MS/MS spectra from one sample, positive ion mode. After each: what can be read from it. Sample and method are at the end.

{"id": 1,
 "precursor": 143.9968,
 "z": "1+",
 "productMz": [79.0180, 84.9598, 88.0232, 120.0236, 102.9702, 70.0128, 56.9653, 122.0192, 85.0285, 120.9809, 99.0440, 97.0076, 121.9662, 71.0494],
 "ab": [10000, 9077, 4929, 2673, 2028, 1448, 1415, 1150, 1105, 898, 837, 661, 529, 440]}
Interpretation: Reads as inorganic or metal-containing ion. This scan alone may not settle the call. Retention 4.1 min.

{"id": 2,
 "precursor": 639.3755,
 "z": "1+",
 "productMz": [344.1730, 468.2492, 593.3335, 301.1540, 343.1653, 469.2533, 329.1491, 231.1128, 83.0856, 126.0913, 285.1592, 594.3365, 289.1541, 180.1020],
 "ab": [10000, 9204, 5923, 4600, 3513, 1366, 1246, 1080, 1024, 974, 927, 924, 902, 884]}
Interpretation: Mass differences fit C2H6O to 593.3335. Tentative composition C35H51N4O7+. Class: Tetrapyrroles and derivatives. Retention 4.1 min.

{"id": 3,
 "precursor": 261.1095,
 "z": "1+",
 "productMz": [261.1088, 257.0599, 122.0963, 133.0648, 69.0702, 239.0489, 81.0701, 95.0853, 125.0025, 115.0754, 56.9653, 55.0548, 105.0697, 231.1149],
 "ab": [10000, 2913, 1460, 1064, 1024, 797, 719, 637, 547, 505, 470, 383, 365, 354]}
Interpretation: Tentative composition C13H18NaO4+. The call may need more than this one scan. Retention 4.1 min.

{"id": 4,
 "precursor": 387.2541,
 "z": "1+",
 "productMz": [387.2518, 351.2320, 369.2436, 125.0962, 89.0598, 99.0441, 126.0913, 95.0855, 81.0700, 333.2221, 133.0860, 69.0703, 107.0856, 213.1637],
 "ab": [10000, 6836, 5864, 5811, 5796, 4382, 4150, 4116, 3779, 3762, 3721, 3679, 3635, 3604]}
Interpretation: Mass differences fit H2O to 369.2436, 2 H2O to 351.2320, 3 H2O to 333.2221. Small ions: 125.0962 C8H13O+, 99.0441 C5H7O2+, 89.0598 C4H9O2+. Often a marker: 89.0598 (polyethylene glycol unit); isomers are possible. Formula: undetermined. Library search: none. Retention 4.1 min.

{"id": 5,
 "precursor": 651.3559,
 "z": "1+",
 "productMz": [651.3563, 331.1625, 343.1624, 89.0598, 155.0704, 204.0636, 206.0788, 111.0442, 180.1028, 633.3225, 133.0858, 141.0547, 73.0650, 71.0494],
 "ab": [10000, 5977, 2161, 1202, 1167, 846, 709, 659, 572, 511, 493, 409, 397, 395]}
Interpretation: Tentative composition C29H56NaO14+. Another ion of the same compound would help confirm this. Retention 4.1 min.

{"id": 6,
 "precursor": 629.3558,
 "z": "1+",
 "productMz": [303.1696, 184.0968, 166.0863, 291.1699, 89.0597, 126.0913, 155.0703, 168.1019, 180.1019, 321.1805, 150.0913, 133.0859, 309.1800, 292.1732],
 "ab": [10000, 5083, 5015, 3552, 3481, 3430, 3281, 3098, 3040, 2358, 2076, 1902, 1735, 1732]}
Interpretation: Tentative composition C33H49N4O8+. Retention 4.2 min.

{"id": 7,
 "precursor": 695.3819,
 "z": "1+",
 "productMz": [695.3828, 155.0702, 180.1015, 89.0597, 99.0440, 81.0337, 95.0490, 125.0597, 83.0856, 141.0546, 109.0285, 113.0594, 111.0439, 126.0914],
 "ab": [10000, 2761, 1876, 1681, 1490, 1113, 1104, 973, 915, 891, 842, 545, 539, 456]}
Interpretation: Ion C31H60NaO15+, likely [M+Na]+ of C31H60O15; structure open. Another ion of the same compound would help confirm this. Retention 4.2 min.

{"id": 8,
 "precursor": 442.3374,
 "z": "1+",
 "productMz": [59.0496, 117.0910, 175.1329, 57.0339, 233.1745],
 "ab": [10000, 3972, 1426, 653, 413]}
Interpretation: [M+NH4]+ of C21H44O8, probably PPG (7), CC(O)COC(C)COC(C)COC(C)COC(C)COC(C)COC(C)CO. Class: Organooxygen compounds. Retention 4.2 min.
Chance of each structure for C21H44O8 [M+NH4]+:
- PPG (7), CC(O)COC(C)COC(C)COC(C)COC(C)COC(C)COC(C)CO 0.86
- CC(O)COCC(C)OCC(C)OCC(C)OCC(C)OCC(C)OCC(C)O 0.03
- not listed 0.11

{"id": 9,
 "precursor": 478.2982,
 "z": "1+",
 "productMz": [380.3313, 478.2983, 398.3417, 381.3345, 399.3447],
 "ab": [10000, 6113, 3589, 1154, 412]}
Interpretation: Mass differences fit SO3 to 398.3417. Tentative composition C27H44NO4S+. Class: Steroids and steroid derivatives. Retention 4.2 min.

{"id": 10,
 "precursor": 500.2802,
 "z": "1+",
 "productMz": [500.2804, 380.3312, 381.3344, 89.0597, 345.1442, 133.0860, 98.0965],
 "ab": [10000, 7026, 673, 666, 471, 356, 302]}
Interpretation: Tentative composition C27H43NNaO4S+. Another ion of the same compound would help confirm this. Retention 4.2 min.

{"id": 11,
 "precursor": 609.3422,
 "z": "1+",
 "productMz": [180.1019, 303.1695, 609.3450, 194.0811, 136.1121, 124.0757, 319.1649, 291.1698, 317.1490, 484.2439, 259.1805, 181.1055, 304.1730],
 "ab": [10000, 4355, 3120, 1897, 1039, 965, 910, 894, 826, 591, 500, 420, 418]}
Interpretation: The ion is C27H54NaO13+. Another ion of the same compound would help confirm this. Much of the strong signal is not assigned to this ion. Retention 4.2 min.

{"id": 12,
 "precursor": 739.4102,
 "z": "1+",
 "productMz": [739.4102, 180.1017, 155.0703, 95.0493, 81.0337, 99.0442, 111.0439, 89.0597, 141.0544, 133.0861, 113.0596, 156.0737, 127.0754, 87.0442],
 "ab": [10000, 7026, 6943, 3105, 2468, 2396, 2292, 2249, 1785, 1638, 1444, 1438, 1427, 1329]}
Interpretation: Ion C33H64NaO16+, likely [M+Na]+ of C33H64O16; structure open. Another ion of the same compound would help confirm this. Retention 4.2 min.

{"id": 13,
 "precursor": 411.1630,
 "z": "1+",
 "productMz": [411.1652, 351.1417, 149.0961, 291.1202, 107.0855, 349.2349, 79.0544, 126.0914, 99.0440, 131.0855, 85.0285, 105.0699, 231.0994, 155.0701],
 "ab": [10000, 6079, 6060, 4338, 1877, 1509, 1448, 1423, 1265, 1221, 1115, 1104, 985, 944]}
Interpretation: Mass differences fit C2H4O2 to 351.1417, C6H12O6 to 231.0994. Ion C18H28NaO9+, likely [M+Na]+ of C18H28O9; structure open. Retention 4.2 min.

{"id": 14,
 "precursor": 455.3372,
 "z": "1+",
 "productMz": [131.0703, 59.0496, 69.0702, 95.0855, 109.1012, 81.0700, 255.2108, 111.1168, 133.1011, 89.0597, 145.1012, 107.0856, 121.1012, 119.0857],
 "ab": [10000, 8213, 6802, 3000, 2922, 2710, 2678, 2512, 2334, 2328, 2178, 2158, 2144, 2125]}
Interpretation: Small ions: 131.0703 C6H11O3+, 69.0702 C5H9+, 59.0496 C3H7O+. Formula: undetermined. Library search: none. Retention 4.2 min.

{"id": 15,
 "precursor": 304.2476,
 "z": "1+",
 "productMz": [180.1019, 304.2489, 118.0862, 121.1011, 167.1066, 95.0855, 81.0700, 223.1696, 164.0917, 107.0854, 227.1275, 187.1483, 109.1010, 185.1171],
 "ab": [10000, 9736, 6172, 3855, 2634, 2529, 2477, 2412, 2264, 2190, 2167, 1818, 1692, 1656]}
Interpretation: Ion C16H34NO4+, likely [M]+ of C16H34NO4; structure open. Retention 4.3 min.
Chance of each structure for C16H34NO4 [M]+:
- CCCCCCCCCC[N+](CCO)(CCO)CC(=O)O (in silico) 0.22
- not listed 0.78

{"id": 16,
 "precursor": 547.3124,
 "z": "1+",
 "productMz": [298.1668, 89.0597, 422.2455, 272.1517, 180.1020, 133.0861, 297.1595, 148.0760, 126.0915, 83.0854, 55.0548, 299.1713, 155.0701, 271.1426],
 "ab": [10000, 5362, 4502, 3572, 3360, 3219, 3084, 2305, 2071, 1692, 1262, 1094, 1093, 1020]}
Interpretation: Small ions: 133.0861 C6H13O3+, 126.0915 C7H12NO+, 89.0597 C4H9O2+. Often a marker: 133.0861 (polyethylene glycol unit), 89.0597 (polyethylene glycol unit); isomers are possible. Formula: undetermined. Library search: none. Retention 4.3 min.

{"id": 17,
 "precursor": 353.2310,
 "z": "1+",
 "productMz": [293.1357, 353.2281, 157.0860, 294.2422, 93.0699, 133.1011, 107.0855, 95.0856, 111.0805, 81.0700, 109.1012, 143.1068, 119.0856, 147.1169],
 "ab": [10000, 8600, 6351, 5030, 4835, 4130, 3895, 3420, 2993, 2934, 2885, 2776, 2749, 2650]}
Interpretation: Small ions: 157.0860 C8H13O3+, 133.1011 C10H13+, 93.0699 C7H9+. Formula: undetermined. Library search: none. Retention 4.3 min.

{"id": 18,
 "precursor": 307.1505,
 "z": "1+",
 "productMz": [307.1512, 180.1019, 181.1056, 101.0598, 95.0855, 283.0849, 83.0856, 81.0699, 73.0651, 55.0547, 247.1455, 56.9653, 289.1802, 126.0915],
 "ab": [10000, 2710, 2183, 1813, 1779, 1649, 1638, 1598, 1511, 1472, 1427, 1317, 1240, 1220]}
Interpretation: The ion is C15H24NaO5+. Possibly formed in the source. Retention 4.3 min.

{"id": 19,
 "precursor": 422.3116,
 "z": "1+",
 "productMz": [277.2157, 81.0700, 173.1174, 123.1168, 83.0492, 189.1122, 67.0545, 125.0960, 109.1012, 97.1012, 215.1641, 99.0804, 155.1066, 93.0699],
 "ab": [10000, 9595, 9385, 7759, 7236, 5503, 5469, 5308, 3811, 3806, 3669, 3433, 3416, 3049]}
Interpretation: Probably MG 18:1;O3, C21H40O7, as [M+NH4]+. Retention 4.3 min.

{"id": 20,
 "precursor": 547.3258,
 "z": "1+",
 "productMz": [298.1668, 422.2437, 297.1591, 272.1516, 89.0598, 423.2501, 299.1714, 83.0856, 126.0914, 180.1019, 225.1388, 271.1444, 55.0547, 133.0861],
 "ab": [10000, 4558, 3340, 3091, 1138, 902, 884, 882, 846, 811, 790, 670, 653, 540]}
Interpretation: Small ions: 126.0914 C7H12NO+, 89.0598 C4H9O2+, 83.0856 C6H11+. Formula: undetermined. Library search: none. Retention 4.4 min.

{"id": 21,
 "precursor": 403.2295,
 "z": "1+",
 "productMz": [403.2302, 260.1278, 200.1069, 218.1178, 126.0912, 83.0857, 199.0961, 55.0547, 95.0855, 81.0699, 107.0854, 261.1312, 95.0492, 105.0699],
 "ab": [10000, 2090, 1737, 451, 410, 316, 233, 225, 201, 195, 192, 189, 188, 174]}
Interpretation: Small ions: 95.0855 C7H11+, 83.0857 C6H11+, 55.0547 C4H7+. Formula: undetermined. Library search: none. Retention 4.4 min.

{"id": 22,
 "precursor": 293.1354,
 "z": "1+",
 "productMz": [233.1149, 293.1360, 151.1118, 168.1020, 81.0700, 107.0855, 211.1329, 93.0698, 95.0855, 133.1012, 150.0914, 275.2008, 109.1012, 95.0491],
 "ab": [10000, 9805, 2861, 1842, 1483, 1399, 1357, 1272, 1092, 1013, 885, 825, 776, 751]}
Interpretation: Mass differences fit C2H4O2 to 233.1149. Tentative composition C14H22NaO5+. Retention 4.4 min.

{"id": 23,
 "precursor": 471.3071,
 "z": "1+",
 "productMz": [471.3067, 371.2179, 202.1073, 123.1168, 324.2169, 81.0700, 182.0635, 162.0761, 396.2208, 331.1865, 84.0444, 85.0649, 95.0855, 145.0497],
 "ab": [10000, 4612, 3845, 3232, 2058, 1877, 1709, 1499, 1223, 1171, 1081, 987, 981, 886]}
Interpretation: Tentative composition C24H43N2O7+. Retention 4.4 min.

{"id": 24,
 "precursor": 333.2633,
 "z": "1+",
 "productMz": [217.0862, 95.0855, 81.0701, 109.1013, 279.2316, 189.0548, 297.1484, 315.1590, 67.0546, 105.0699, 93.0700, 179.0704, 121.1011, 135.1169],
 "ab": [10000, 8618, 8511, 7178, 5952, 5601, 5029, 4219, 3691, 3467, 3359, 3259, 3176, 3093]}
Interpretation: Mass differences fit 3 H2O to 279.2316. Ion C18H37O5+, likely [M+H]+ of C18H36O5; structure open. Class: Fatty Acyls. Retention 4.4 min.
Chance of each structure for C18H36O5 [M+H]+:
- Isophloionolic acid, O=C(O)CCCCCCCC(O)C(O)CCCCCCCCO 0.20
- 10,13,16-trihydroxyoctadecanoic acid, CCC(O)CCC(O)CCC(O)CCCCCCCCC(=O)O 0.04
- 5,8,12-trihydroxyoctadecanoic acid, CCCCCCC(O)CCCC(O)CCC(O)CCCC(=O)O 0.03
- not listed 0.73

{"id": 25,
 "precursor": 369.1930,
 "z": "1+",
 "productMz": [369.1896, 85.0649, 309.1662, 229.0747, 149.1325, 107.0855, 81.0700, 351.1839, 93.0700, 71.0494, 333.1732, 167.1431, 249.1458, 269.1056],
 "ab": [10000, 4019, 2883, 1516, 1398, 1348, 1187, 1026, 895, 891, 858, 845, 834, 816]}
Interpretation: Mass differences fit H2O to 351.1839, 2 H2O to 333.1732. Small ions: 149.1325 C11H17+, 107.0855 C8H11+, 85.0649 C5H9O+. Formula: undetermined. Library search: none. Retention 4.4 min.

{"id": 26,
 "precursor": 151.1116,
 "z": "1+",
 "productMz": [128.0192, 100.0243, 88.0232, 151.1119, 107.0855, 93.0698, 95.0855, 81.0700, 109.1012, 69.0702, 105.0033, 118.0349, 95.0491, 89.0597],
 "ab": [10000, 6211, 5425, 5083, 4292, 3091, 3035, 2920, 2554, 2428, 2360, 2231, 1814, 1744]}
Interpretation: Mass differences fit C2H2O to 109.1012, C4H8 to 95.0491. The ion is C10H15O+. Retention 4.4 min.

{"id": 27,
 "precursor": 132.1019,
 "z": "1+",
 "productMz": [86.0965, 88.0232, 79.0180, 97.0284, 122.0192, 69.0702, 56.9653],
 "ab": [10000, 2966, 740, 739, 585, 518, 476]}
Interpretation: Mass differences fit CH2O2 to 86.0965. [M+H]+ of C6H13NO2; a weak lead is Leucine, CC(C)CC(N)C(=O)O or something close to it. Class: Carboxylic acids and derivatives. Retention 4.4 min.
Chance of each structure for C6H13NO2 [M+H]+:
- Leucine, CC(C)CC(N)C(=O)O 0.50
- Isoleucine, CCC(C)C(N)C(=O)O 0.08
- Norleucine, CCCCC(N)C(=O)O 0.03
- not listed 0.39

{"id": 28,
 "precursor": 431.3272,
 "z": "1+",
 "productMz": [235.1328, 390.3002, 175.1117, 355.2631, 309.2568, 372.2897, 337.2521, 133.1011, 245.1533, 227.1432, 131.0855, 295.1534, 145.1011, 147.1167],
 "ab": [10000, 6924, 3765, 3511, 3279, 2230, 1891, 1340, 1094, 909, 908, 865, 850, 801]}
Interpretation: Small ions: 145.1011 C11H13+, 133.1011 C10H13+, 131.0855 C10H11+. Formula candidates: C26H43N2O3+, score 0.43. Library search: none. Retention 4.5 min.

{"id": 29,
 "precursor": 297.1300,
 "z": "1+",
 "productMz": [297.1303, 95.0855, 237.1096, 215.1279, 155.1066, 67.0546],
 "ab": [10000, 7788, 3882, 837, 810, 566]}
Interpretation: Mass differences fit C2H4O2 to 237.1096. Ion C13H22NaO6+, likely [M+Na]+ of C13H22O6; structure open. Retention 4.5 min.
Chance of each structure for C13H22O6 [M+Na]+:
- (3,5-diacetyloxy-2,4-dimethylpentyl) acetate, CC(=O)OCC(C)C(OC(C)=O)C(C)COC(C)=O 0.05
- 2,2-bis(acetyloxymethyl)pentyl acetate, CCCC(COC(C)=O)(COC(C)=O)COC(C)=O 0.05
- 4,7-diacetyloxyheptyl acetate, CC(=O)OCCCC(CCCOC(C)=O)OC(C)=O 0.04
- not listed 0.86

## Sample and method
Organism or sample type: Homo sapiens
Mass spectrometer: Q Exactive
Study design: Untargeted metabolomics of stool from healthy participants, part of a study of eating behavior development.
Extract: ethanol-water (9:1)
Method: C18 RP-UHPLC, Q Exactive, positive mode
Material: stool
Clinical group: healthy
Dataset: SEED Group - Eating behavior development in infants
